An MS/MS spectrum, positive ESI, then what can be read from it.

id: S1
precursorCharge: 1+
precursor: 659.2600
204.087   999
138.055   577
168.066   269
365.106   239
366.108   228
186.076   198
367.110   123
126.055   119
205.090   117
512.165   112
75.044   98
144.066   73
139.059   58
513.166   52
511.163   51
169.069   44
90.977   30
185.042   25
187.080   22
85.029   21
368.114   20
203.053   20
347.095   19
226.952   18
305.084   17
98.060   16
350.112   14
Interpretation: By mass alone: 144.066 C6H10NO3+, 75.044 C3H7O2+. No formula scored well. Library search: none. Eluted at 0.2 min.

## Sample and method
Sample origin: Homo sapiens
Mass spectrometer: Q Exactive
Sample: extract: ethanol-water (9:1); material: feces; method: C18 reverse phase, positive ESI, Q Exactive; time: day 8
